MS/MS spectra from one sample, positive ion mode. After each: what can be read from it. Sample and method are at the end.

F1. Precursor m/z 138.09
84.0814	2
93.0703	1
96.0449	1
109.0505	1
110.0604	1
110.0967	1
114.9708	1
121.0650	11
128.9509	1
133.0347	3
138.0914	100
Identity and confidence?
Fragments with one fitting formula: 121.0650 C8H9O+, 110.0967 C7H12N+, 110.0604 C6H8NO+, 96.0449 C5H6NO+, 93.0703 C7H9+, 84.0814 C5H10N+. Possible markers: 84.0814 (lysine or pipecolate immonium). Observed at 56 s.

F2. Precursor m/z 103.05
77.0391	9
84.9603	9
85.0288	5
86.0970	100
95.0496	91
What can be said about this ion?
No confident match or formula. Observed at 57 s.

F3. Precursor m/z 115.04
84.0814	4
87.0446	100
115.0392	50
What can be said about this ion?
Fragments with one fitting formula: 87.0446 C4H7O2+. Observed at 58 s.

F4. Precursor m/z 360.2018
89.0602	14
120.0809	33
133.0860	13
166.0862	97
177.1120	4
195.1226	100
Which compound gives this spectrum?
Fragments with one fitting formula: 120.0809 C8H10N+, 89.0602 C4H9O2+. Possible markers: 120.0809 (phenylalanine immonium). Observed at 57 s.

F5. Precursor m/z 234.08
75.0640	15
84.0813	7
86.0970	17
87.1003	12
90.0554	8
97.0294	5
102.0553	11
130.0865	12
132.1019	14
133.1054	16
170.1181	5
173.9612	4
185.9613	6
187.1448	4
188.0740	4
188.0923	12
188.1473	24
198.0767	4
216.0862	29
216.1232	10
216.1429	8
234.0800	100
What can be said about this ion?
Fragments with one fitting formula: 170.1181 C9H16NO2+, 130.0865 C6H12NO2+, 102.0553 C4H8NO2+, 97.0294 C5H5O2+, 90.0554 C3H8NO2+, 86.0970 C5H12N+, 84.0813 C5H10N+. Possible markers: 86.0970 (leucine or isoleucine immonium), 84.0813 (lysine or pipecolate immonium). Observed at 58 s.

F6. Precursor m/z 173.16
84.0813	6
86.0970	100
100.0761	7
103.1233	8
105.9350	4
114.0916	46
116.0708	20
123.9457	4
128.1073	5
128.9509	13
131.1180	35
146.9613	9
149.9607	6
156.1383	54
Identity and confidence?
Unassigned. Observed at 55 s.

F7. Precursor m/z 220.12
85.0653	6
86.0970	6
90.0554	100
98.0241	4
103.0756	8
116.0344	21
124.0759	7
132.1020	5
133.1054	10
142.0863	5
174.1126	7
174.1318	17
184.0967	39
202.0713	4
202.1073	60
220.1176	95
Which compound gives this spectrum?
Fragments with one fitting formula: 116.0344 C4H6NO3+, 103.0756 C5H11O2+, 90.0554 C3H8NO2+, 86.0970 C5H12N+, 85.0653 C5H9O+. Observed at 55 s.

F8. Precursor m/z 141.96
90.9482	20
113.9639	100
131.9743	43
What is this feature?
Likely inorganic or metal-containing ion. Observed at 57 s.

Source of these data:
Source: Homo sapiens
MS platform: Q Exactive
Method: Q Exactive
Material: feces
Dataset: AMG SeedGrant
